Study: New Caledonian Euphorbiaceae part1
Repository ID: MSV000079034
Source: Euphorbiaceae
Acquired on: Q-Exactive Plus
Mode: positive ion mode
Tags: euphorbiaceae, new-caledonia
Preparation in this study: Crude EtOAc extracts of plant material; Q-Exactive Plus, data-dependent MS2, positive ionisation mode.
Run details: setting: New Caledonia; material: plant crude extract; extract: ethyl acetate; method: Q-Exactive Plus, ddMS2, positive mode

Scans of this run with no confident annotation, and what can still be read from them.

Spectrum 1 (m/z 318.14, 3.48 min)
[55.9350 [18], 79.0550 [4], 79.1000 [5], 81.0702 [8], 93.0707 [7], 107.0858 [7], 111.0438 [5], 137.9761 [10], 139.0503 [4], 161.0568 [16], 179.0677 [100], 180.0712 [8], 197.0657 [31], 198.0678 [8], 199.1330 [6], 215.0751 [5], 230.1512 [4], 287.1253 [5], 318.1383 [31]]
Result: Best ion formula, uncertain: C16H22NaO5+. The selected precursor is its M+1 isotope peak.

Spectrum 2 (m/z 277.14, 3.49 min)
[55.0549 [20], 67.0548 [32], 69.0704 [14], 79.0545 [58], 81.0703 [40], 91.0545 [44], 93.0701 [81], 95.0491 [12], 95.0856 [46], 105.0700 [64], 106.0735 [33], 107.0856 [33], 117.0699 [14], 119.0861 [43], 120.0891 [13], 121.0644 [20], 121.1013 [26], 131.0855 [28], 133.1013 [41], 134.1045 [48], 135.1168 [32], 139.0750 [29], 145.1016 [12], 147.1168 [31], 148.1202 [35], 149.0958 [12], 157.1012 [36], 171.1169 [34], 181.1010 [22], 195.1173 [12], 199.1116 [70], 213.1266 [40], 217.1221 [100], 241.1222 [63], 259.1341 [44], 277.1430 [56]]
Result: Fragments with one fitting formula: 119.0861 C9H11+, 107.0856 C8H11+, 105.0700 C8H9+, 95.0856 C7H11+, 95.0491 C6H7O+, 93.0701 C7H9+, 91.0545 C7H7+, 81.0703 C6H9+, 79.0545 C6H7+, 69.0704 C5H9+, 67.0548 C5H7+, 55.0549 C4H7+.

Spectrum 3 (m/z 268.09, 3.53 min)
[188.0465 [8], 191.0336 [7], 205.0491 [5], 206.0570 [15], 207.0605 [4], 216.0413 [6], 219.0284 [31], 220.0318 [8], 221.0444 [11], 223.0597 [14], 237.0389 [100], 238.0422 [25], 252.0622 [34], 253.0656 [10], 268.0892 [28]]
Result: Ion C13H15O6+, likely [M+H]+ of C13H14O6; structure open. The selected precursor is its M+1 isotope peak.

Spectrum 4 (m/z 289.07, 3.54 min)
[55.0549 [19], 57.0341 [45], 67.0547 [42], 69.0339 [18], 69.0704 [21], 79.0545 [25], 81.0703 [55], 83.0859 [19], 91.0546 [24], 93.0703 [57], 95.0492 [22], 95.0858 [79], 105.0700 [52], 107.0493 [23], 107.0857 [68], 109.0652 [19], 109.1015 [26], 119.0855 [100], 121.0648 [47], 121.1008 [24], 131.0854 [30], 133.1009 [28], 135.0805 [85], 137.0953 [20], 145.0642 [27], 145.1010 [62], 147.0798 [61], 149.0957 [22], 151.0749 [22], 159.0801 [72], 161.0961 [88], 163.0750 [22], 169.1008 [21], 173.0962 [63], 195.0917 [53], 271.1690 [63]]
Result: Fragments with one fitting formula: 135.0805 C9H11O+, 131.0854 C10H11+, 121.0648 C8H9O+, 119.0855 C9H11+, 109.0652 C7H9O+, 107.0857 C8H11+, 107.0493 C7H7O+, 105.0700 C8H9+, 95.0858 C7H11+, 95.0492 C6H7O+, 93.0703 C7H9+, 91.0546 C7H7+, 83.0859 C6H11+, 81.0703 C6H9+, 79.0545 C6H7+, 69.0704 C5H9+, 69.0339 C4H5O+, 67.0547 C5H7+, 57.0341 C3H5O+, 55.0549 C4H7+.

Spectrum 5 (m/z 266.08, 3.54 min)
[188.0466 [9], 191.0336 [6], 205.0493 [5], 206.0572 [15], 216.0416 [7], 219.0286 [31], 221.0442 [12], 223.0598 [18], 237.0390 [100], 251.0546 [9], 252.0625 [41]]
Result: Likely metal adduct ion.

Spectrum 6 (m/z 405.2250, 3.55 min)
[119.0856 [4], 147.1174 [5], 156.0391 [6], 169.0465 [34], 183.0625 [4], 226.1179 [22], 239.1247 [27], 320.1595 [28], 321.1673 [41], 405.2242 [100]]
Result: Fragments with one fitting formula: 119.0856 C9H11+.

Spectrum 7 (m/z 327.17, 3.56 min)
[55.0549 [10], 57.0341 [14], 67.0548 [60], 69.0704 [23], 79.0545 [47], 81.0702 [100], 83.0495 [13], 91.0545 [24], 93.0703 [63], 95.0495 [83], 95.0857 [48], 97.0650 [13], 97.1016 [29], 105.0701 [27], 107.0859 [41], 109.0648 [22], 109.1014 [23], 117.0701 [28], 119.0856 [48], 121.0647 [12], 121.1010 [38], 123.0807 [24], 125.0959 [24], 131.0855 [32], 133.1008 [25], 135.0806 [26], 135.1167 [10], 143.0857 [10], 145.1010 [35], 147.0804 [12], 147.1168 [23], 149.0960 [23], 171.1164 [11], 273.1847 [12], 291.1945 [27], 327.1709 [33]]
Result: Fragments with one fitting formula: 171.1164 C13H15+, 143.0857 C11H11+, 135.0806 C9H11O+, 131.0855 C10H11+, 123.0807 C8H11O+, 119.0856 C9H11+, 117.0701 C9H9+, 109.1014 C8H13+, 109.0648 C7H9O+, 107.0859 C8H11+, 105.0701 C8H9+, 97.1016 C7H13+, 97.0650 C6H9O+, 95.0857 C7H11+, 95.0495 C6H7O+, 93.0703 C7H9+, 91.0545 C7H7+, 83.0495 C5H7O+, 81.0702 C6H9+, 79.0545 C6H7+, 69.0704 C5H9+, 67.0548 C5H7+, 57.0341 C3H5O+, 55.0549 C4H7+.

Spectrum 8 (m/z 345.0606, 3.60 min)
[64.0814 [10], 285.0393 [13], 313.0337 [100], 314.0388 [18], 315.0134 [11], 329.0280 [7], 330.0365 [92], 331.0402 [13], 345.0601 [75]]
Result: Not annotated.

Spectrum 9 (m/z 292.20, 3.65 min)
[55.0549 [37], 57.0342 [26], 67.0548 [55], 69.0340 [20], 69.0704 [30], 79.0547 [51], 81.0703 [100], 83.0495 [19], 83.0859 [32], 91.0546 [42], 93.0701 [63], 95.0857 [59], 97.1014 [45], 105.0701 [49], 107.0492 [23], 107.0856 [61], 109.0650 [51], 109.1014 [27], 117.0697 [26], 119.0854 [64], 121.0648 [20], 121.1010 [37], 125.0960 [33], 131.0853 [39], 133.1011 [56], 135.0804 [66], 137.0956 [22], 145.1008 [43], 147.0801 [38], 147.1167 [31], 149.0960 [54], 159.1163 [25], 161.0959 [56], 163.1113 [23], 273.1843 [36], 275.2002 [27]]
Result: Best ion formula, uncertain: C18H27O3+. The selected precursor is its M+1 isotope peak.

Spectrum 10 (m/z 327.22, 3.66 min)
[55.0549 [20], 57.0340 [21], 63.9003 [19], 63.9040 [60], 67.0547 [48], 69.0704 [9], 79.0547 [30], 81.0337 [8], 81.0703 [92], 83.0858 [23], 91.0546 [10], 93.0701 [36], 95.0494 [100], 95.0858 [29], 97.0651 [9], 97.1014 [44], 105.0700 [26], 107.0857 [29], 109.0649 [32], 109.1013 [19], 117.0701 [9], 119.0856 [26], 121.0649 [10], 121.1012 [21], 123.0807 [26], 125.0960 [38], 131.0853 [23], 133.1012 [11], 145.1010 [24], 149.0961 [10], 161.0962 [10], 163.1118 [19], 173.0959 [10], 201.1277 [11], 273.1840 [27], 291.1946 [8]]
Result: Fragments with one fitting formula: 123.0807 C8H11O+, 121.0649 C8H9O+, 119.0856 C9H11+, 117.0701 C9H9+, 109.1013 C8H13+, 109.0649 C7H9O+, 107.0857 C8H11+, 105.0700 C8H9+, 97.1014 C7H13+, 97.0651 C6H9O+, 95.0858 C7H11+, 95.0494 C6H7O+, 93.0701 C7H9+, 91.0546 C7H7+, 83.0858 C6H11+, 81.0703 C6H9+, 81.0337 C5H5O+, 79.0547 C6H7+, 69.0704 C5H9+, 67.0547 C5H7+, 57.0340 C3H5O+, 55.0549 C4H7+.

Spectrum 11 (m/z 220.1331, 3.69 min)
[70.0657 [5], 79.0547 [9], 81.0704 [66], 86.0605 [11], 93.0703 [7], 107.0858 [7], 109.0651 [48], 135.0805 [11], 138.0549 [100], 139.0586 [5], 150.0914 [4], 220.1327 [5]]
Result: Fragments with one fitting formula: 135.0805 C9H11O+, 109.0651 C7H9O+, 107.0858 C8H11+, 93.0703 C7H9+, 86.0605 C4H8NO+, 81.0704 C6H9+, 79.0547 C6H7+, 70.0657 C4H8N+.

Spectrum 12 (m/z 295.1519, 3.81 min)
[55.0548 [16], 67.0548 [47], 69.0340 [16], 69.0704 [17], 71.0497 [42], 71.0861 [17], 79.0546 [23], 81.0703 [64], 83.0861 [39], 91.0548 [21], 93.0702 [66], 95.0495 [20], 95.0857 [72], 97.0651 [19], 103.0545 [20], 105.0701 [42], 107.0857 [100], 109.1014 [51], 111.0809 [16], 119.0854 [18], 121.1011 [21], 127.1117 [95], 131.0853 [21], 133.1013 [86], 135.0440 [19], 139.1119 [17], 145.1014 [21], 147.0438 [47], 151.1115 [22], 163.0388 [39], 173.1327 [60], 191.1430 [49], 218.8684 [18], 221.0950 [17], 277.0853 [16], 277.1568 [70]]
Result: Fragments with one fitting formula: 139.1119 C9H15O+, 131.0853 C10H11+, 119.0854 C9H11+, 111.0809 C7H11O+, 109.1014 C8H13+, 107.0857 C8H11+, 105.0701 C8H9+, 103.0545 C8H7+, 97.0651 C6H9O+, 95.0857 C7H11+, 95.0495 C6H7O+, 93.0702 C7H9+, 91.0548 C7H7+, 83.0861 C6H11+, 81.0703 C6H9+, 79.0546 C6H7+, 71.0861 C5H11+, 71.0497 C4H7O+, 69.0704 C5H9+, 69.0340 C4H5O+, 67.0548 C5H7+, 55.0548 C4H7+.

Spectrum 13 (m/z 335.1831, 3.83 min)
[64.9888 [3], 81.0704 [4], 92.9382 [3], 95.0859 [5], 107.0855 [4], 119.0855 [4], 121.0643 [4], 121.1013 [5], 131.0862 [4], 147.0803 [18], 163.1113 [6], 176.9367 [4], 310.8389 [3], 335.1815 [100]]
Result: Fragments with one fitting formula: 131.0862 C10H11+, 119.0855 C9H11+, 107.0855 C8H11+, 95.0859 C7H11+, 81.0704 C6H9+.

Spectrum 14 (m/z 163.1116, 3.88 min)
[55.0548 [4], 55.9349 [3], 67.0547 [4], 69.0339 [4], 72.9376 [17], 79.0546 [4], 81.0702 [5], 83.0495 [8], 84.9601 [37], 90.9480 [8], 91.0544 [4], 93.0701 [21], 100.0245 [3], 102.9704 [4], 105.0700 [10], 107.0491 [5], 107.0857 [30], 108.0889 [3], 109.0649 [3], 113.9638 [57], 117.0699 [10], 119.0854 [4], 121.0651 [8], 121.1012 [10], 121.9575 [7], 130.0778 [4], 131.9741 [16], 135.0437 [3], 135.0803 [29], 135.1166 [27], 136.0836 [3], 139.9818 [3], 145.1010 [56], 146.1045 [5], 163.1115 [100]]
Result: Fragments with one fitting formula: 121.0651 C8H9O+, 119.0854 C9H11+, 117.0699 C9H9+, 109.0649 C7H9O+, 107.0857 C8H11+, 107.0491 C7H7O+, 105.0700 C8H9+, 93.0701 C7H9+, 91.0544 C7H7+, 83.0495 C5H7O+, 81.0702 C6H9+, 79.0546 C6H7+, 69.0339 C4H5O+, 67.0547 C5H7+, 55.0548 C4H7+.

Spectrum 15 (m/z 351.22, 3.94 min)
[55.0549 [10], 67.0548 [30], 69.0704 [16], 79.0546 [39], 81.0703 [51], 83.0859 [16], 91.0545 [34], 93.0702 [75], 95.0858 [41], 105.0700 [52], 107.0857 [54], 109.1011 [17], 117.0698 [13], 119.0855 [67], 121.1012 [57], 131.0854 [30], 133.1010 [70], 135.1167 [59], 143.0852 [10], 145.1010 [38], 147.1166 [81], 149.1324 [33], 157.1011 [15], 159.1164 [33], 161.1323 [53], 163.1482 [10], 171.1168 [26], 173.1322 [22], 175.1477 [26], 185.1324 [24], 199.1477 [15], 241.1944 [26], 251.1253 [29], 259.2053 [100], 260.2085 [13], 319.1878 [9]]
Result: Fragments with one fitting formula: 173.1322 C13H17+, 171.1168 C13H15+, 163.1482 C12H19+, 161.1323 C12H17+, 159.1164 C12H15+, 157.1011 C12H13+, 149.1324 C11H17+, 143.0852 C11H11+, 131.0854 C10H11+, 119.0855 C9H11+, 117.0698 C9H9+, 109.1011 C8H13+, 107.0857 C8H11+, 105.0700 C8H9+, 95.0858 C7H11+, 93.0702 C7H9+, 91.0545 C7H7+, 83.0859 C6H11+, 81.0703 C6H9+, 79.0546 C6H7+, 69.0704 C5H9+, 67.0548 C5H7+, 55.0549 C4H7+.

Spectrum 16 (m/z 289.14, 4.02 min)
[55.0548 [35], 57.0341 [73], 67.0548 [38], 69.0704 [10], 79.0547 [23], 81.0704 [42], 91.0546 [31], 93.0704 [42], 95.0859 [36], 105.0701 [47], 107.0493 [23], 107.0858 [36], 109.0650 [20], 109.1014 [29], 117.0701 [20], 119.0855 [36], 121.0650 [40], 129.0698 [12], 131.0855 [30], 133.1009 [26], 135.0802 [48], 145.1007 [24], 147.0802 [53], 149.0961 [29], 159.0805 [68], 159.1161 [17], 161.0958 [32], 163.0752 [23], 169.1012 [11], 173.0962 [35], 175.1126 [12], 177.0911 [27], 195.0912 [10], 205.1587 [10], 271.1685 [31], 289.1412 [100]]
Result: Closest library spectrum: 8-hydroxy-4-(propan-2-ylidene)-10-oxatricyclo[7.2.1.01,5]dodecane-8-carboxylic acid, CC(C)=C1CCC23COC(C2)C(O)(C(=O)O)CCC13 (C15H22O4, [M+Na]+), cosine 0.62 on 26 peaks; too weak to name it. Fragments with one fitting formula: 149.0961 C10H13O+, 131.0855 C10H11+, 121.0650 C8H9O+, 119.0855 C9H11+, 117.0701 C9H9+, 109.1014 C8H13+, 109.0650 C7H9O+, 107.0858 C8H11+, 107.0493 C7H7O+, 105.0701 C8H9+, 95.0859 C7H11+, 93.0704 C7H9+, 91.0546 C7H7+, 81.0704 C6H9+, 79.0547 C6H7+, 69.0704 C5H9+, 67.0548 C5H7+, 57.0341 C3H5O+, 55.0548 C4H7+.
